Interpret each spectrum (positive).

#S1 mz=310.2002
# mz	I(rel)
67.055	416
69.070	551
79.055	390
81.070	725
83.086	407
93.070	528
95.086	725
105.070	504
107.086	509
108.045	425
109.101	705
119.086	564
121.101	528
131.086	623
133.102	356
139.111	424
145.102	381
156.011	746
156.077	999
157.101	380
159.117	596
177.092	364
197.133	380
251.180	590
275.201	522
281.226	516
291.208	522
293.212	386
Fragments with one fitting formula: 159.117 C12H15+, 131.086 C10H11+, 109.101 C8H13+, 95.086 C7H11+, 81.070 C6H9+. No confident formula. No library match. It comes off at 3.4 min.

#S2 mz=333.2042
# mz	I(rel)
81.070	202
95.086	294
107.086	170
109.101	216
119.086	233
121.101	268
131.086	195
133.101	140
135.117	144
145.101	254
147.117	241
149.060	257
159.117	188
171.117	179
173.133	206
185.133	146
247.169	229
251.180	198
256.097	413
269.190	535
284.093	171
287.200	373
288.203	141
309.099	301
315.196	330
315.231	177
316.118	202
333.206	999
Peaks explained: 315.196 C20H27O3+, 287.200 C19H27O2+, 269.190 C19H25O+, 95.086 C7H11+. Likely formula C20H28O4 ([M+H]+, ion C20H29O4+). Confidence 0.89. It comes off at 3.5 min.

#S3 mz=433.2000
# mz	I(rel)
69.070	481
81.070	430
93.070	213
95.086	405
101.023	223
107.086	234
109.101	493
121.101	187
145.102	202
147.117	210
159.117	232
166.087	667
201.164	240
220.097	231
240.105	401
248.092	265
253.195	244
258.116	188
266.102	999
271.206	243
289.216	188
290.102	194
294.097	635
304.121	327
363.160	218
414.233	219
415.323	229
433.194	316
Ion formula probably C22H29N2O7+. A better scan would help confirm this. Confidence 0.69. It comes off at 3.5 min.

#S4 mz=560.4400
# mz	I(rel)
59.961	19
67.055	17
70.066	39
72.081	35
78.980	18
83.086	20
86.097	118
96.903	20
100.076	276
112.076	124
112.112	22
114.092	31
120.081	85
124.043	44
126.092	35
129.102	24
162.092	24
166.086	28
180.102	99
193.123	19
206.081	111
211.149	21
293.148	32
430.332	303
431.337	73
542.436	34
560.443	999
Ion formula probably C33H58N3O4+. A better scan would help confirm this. Confidence 0.71. It comes off at 3.5 min.

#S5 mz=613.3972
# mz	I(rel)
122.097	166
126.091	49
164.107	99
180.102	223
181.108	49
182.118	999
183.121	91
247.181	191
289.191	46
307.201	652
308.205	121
Possibly a dimer of the ion at 307.201. Fragments with one fitting formula: 164.107 C10H14NO+, 122.097 C8H12N+. No confident formula. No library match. It comes off at 3.5 min.

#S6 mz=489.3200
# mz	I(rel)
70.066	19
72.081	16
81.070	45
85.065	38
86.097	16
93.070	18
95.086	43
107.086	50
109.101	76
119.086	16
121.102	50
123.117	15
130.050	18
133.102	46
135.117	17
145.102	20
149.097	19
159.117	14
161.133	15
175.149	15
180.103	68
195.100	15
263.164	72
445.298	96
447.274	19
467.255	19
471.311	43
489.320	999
Precursor loses H2O to 471.311, C3H6 to 447.274. Fragments with one fitting formula: 133.102 C10H13+, 121.102 C9H13+, 109.101 C8H13+, 107.086 C8H11+, 81.070 C6H9+. No confident formula. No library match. It comes off at 3.6 min.

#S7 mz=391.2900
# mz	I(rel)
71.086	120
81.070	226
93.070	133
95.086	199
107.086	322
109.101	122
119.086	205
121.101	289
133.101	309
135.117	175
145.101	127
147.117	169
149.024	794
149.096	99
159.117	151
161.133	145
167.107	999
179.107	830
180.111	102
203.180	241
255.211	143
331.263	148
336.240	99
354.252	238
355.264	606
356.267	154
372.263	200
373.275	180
Fragments with one fitting formula: 133.101 C10H13+, 121.101 C9H13+, 119.086 C9H11+, 107.086 C8H11+, 81.070 C6H9+. No confident formula. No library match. It comes off at 3.7 min.

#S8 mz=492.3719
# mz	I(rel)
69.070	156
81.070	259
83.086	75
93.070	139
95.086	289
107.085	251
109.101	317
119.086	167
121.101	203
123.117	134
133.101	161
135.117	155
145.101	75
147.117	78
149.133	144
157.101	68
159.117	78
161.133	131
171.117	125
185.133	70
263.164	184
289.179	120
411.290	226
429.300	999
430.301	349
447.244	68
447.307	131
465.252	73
Fragments with one fitting formula: 121.101 C9H13+, 109.101 C8H13+, 107.085 C8H11+, 95.086 C7H11+, 81.070 C6H9+. No confident formula. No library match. It comes off at 3.7 min.

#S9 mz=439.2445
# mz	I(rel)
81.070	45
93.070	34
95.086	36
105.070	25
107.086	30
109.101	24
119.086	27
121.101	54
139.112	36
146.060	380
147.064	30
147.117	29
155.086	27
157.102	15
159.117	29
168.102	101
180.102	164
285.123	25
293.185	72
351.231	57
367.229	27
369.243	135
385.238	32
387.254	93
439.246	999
Precursor loses C6H10O4 to 293.185. Ion formula probably C25H36NaO5+. It comes off at 3.7 min.

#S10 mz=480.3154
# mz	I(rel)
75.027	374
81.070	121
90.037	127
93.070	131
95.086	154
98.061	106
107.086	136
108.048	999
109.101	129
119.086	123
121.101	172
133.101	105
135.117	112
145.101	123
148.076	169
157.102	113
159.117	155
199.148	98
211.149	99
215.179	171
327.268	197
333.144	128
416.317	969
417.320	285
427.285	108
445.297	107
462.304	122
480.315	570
Precursor loses H2O to 462.304. Likely formula C27H45NO4S ([M+H]+, ion C27H46NO4S+). A better scan would help confirm this. Confidence 0.71. It comes off at 3.7 min.
Possible structures for C27H45NO4S [M+H]+ (probability): CSCCNC(=O)CCC(C)C1CCC2C3C(O)CC4CC(O)CCC4(C)C3CC(=O)C12C (in silico): 8%; CSCCNC(=O)CCC(C)C1CCC2C3C(=O)C(O)C4CC(O)CCC4(C)C3CCC12C (in silico): 5%; something else: 87%

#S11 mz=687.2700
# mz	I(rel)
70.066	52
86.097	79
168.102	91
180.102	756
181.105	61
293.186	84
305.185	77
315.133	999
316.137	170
Fragments with one fitting formula: 86.097 C5H12N+, 70.066 C4H8N+. No confident formula. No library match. It comes off at 3.7 min.

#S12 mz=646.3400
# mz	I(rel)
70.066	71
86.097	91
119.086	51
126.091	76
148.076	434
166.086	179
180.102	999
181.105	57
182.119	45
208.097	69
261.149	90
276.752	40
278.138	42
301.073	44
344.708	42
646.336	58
Fragments with one fitting formula: 119.086 C9H11+, 86.097 C5H12N+, 70.066 C4H8N+. No confident formula. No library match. It comes off at 3.8 min.

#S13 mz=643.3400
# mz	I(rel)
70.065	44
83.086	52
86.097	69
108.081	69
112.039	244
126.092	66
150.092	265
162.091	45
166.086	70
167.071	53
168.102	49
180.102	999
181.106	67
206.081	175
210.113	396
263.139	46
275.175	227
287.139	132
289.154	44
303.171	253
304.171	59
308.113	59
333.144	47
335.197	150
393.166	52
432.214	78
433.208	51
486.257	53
Fragments with one fitting formula: 112.039 C5H6NO2+, 108.081 C7H10N+, 86.097 C5H12N+, 83.086 C6H11+. No confident formula. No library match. It comes off at 3.8 min.

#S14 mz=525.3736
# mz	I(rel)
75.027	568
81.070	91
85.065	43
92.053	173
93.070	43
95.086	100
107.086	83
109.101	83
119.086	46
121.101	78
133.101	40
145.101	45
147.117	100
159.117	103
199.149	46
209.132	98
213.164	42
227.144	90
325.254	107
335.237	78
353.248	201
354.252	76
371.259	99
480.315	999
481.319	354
Precursor loses C2H7N to 480.315. Fragments with one fitting formula: 159.117 C12H15+, 147.117 C11H15+, 109.101 C8H13+, 95.086 C7H11+, 81.070 C6H9+. No confident formula. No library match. It comes off at 3.8 min.

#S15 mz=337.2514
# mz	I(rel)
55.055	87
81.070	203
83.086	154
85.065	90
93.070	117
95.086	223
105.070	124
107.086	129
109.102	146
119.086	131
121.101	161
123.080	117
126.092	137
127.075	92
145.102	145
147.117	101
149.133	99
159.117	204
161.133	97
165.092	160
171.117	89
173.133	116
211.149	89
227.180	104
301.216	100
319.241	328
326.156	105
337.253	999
Precursor loses H2O to 319.241. Ion formula probably C24H33O+. A better scan would help confirm this. Confidence 0.73. It comes off at 3.9 min.

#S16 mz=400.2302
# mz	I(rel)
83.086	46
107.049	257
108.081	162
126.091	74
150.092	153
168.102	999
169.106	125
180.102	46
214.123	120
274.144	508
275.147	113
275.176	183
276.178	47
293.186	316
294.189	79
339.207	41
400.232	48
Ion formula probably C18H35NNaO7+. Another ion of the same compound would help confirm this. Confidence 0.62. It comes off at 4.0 min.

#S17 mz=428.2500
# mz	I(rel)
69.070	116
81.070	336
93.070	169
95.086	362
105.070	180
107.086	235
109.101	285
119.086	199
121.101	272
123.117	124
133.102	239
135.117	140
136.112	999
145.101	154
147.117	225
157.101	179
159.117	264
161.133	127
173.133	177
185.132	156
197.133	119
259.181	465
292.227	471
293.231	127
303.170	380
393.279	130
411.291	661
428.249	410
Fragments with one fitting formula: 136.112 C9H14N+, 121.101 C9H13+, 109.101 C8H13+, 95.086 C7H11+, 81.070 C6H9+. No confident formula. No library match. It comes off at 4.0 min.

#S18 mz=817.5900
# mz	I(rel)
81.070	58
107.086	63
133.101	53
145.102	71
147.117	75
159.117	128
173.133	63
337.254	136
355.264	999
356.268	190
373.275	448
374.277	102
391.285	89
Fragments with one fitting formula: 173.133 C13H17+, 159.117 C12H15+, 147.117 C11H15+, 145.102 C11H13+, 107.086 C8H11+. No confident formula. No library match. It comes off at 4.1 min.

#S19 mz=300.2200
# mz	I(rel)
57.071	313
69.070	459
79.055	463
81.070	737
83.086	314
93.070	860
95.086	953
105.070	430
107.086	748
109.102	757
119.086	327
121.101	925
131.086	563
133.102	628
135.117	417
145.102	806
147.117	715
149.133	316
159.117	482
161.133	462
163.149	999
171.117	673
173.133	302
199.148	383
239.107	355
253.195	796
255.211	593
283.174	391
Fragments with one fitting formula: 163.149 C12H19+, 121.101 C9H13+, 109.102 C8H13+, 95.086 C7H11+, 93.070 C7H9+. No confident formula. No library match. It comes off at 4.2 min.

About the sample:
Organism: Rattus norvegicus
Mass spectrometer: Q Exactive
Study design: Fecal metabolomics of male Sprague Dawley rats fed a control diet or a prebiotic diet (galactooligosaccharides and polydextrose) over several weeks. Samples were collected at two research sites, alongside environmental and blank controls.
Material: feces
Dataset: ONR RatStudy
